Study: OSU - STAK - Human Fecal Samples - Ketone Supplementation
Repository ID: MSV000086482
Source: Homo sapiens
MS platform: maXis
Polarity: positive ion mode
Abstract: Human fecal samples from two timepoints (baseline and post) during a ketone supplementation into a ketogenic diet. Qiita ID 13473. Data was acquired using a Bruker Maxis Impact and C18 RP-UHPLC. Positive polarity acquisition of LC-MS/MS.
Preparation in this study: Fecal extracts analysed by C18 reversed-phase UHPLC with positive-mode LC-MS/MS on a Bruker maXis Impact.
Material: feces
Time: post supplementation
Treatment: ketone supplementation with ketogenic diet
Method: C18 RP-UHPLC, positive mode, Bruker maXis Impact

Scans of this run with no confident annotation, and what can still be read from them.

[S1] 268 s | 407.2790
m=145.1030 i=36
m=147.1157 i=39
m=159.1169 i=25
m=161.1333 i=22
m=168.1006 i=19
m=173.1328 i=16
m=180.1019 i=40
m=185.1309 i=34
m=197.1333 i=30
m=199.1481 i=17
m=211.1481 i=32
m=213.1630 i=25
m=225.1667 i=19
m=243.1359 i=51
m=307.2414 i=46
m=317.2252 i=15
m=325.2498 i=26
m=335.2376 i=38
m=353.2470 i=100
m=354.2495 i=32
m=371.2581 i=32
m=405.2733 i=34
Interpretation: Losses from the precursor: 2 H2O to 371.2581, 3 H2O to 353.2470. Likely 3-alpha-7-beta-12-keto, CC(CCC(=O)O)C1CCC2C3C(O)CC4CC(O)CCC4(C)C3CC(=O)C12C (C24H38O5, [M+H]+). Class: Steroids and steroid derivatives.
Candidates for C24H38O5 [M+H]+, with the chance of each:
  3-alpha-7-beta-12-keto, CC(CCC(=O)O)C1CCC2C3C(O)CC4CC(O)CCC4(C)C3CC(=O)C12C 84%
  CC(CCC(=O)O)C1CC(=O)C2C3CCC4CC(O)CCC4(C)C3CC(O)C12C 5%
  other 11%

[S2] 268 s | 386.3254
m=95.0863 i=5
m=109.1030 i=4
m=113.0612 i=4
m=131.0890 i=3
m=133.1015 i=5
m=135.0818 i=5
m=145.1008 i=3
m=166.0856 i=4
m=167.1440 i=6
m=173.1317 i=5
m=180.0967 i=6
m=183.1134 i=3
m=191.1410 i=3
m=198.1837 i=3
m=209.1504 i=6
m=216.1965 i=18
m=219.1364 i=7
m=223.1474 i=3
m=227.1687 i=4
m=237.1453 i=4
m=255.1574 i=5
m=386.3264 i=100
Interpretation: Ion formula probably C22H44NO4+.

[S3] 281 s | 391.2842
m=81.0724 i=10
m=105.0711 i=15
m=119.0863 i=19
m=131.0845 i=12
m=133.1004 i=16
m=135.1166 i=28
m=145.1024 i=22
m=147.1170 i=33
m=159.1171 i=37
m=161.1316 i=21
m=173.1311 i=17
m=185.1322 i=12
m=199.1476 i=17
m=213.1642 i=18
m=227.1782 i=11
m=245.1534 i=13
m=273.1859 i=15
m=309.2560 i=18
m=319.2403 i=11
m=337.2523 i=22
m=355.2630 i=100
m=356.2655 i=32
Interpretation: Losses from the precursor: 2 H2O to 355.2630, 3 H2O to 337.2523. [M+H-H2O]+ of C24H40O5; probably cholic acid, CC(CCC(=O)O)C1CCC2C3C(O)CC4CC(O)CCC4(C)C3CC(O)C12C or a near isomer. Class: Steroids and steroid derivatives.
Candidates, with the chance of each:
  cholic acid, CC(CCC(=O)O)C1CCC2C3C(O)CC4CC(O)CCC4(C)C3CC(O)C12C as [M+H-H2O]+ 35%
  CC(CCC(=O)O)C1CCC2C3CCC4CC(O)CCC4(C)C34OC4CC12C as [M+H]+ 4%
  3beta-Hydroxy-11-oxo-5beta-cholan-24-oic Acid, CC(CCC(=O)O)C1CCC2C3CCC4CC(O)CCC4(C)C3C(=O)CC12C as [M+H]+ 4%
  CC(CCC(=O)O)C1CCC2C3C(O)CC4CC(O)CCC4(C)C3C(O)CC12C as [M+H-H2O]+ 4%
  3alpha,12alpha,15alpha-Trihydroxy-5beta-cholan-24-oic Acid, CC(CCC(=O)O)C1CC(O)C2C3CCC4CC(O)CCC4(C)C3CC(O)C12C as [M+H-H2O]+ 4%
  other 49%

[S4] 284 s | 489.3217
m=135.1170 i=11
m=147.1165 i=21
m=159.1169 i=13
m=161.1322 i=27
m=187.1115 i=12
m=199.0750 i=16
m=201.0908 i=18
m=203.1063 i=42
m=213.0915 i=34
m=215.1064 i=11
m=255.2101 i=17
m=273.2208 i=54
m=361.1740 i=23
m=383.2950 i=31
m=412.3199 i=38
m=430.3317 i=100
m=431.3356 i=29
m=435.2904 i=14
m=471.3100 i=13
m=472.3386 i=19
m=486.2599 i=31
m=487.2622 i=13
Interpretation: Losses from the precursor: 3 H2O to 435.2904. Small ions: 161.1322 C12H17+, 159.1169 C12H15+, 147.1165 C11H15+, 135.1170 C10H15+. No confident formula. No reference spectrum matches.

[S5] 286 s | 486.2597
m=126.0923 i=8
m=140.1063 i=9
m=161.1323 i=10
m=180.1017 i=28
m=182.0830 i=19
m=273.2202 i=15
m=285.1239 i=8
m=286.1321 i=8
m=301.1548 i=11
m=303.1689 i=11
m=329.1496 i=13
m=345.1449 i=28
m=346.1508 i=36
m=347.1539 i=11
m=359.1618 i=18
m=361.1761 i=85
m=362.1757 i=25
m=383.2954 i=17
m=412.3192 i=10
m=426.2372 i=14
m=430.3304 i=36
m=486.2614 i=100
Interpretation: Likely formula C26H35N3O6 ([M+H]+, ion C26H36N3O6+). A better scan would help confirm this.

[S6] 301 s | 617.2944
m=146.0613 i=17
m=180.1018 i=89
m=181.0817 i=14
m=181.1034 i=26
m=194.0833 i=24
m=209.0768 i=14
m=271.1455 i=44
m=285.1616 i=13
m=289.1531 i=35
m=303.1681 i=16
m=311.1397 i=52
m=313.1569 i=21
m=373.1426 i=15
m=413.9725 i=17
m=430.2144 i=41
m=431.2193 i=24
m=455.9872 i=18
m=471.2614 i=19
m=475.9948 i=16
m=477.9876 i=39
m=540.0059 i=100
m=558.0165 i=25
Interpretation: Ion formula probably C32H42N4NaO7+. This spectrum alone may not be enough to confirm it.

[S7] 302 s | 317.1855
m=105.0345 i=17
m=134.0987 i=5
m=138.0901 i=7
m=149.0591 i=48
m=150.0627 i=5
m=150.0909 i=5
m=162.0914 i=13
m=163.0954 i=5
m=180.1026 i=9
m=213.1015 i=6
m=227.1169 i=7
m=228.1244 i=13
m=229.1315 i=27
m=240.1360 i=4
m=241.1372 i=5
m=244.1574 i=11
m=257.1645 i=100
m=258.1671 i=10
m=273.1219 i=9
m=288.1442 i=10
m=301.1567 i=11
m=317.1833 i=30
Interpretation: Losses from the precursor: C2H4O2 to 257.1645. Likely formula C18H24N2O3 ([M+H]+, ion C18H25N2O3+). A better scan would help confirm this.

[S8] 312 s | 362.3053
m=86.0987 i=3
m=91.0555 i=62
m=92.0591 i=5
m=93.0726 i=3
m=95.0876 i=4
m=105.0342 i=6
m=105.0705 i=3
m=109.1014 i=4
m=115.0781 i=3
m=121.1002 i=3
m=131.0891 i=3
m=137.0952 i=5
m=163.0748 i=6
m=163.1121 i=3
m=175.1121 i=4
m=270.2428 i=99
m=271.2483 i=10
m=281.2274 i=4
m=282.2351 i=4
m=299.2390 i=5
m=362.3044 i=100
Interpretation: The ion is C23H40NO2+. A better scan would help confirm this.

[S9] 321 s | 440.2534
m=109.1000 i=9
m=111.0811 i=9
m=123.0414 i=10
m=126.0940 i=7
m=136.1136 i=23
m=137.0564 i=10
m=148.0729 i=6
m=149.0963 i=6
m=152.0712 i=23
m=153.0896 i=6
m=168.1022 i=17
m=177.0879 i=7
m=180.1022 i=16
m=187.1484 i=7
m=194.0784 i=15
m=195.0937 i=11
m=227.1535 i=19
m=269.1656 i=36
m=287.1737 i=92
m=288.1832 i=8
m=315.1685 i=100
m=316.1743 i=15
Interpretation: Ion formula probably C25H34N3O4+. This ion alone may not settle the call.

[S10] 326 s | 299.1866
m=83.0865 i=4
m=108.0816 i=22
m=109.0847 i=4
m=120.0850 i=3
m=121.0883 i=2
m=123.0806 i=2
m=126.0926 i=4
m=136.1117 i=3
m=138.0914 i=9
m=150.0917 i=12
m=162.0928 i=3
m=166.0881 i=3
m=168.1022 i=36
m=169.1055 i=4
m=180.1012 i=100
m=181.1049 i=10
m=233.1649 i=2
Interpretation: Small ions: 150.0917 C9H12NO+, 138.0914 C8H12NO+, 108.0816 C7H10N+. No confident formula. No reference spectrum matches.

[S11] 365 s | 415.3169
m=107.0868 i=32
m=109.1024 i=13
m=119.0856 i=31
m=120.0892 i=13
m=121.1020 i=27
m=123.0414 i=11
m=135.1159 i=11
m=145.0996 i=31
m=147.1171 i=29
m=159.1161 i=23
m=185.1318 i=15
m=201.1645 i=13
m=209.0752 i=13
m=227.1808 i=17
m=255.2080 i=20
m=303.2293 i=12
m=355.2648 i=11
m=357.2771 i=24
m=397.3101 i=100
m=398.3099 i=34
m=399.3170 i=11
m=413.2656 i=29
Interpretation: Small ions: 159.1161 C12H15+, 147.1171 C11H15+, 121.1020 C9H13+, 119.0856 C9H11+. No confident formula. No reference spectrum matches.

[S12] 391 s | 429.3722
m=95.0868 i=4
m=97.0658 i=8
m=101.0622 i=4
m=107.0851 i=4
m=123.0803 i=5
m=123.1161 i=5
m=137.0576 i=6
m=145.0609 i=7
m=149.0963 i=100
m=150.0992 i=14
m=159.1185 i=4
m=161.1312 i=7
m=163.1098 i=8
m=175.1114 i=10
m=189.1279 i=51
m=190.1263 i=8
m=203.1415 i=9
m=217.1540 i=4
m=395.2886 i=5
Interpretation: Small ions: 149.0963 C10H13O+, 123.1161 C9H15+. Formula candidates: C29H49O2+ 0.76. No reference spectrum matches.

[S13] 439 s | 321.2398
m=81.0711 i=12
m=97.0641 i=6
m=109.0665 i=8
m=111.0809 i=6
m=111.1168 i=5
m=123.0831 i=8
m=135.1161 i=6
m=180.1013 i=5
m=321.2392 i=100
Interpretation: The ion is C18H34NaO3+. This ion alone may not settle the call.

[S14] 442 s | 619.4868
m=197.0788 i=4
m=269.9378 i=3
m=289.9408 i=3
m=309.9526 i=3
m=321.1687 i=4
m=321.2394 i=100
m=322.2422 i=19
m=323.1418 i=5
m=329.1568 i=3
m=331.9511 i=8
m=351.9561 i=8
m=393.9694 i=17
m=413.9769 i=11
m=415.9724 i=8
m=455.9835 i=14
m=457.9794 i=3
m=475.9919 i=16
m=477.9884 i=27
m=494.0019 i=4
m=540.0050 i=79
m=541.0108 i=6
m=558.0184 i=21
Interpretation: The ion is C36H68NaO6+. Much of the strong signal is not assigned to this ion.

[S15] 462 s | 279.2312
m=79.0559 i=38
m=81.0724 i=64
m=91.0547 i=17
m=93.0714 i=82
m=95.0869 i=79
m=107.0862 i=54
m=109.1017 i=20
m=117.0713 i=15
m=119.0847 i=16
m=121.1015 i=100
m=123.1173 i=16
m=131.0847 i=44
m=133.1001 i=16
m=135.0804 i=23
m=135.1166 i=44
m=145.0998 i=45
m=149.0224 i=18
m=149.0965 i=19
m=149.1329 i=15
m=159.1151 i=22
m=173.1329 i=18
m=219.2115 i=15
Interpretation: Losses from the precursor: C2H4O2 to 219.2115. The ion is C18H31O2+. A better scan would help confirm this.

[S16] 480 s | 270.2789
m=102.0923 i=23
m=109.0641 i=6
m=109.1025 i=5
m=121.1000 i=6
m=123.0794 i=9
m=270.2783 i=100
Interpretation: Ion formula probably C17H36NO+.

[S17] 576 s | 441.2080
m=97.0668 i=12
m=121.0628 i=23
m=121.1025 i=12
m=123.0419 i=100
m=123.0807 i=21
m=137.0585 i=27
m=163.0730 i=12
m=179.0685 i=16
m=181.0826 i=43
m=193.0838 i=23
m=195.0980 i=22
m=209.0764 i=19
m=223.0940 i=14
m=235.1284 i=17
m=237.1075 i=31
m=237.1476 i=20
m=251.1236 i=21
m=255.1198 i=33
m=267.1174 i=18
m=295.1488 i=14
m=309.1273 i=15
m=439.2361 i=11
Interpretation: Small ions: 123.0807 C8H11O+. No confident formula. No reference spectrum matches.

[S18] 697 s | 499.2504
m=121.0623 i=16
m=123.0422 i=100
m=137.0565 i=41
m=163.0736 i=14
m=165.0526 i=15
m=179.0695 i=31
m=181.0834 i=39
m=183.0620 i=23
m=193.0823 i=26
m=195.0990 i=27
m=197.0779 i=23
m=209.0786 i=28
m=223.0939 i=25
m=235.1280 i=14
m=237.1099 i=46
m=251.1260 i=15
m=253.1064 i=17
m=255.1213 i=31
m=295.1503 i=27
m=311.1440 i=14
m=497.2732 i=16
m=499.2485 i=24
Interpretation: Formula candidates: C23H40NaO10+ 0.22. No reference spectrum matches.
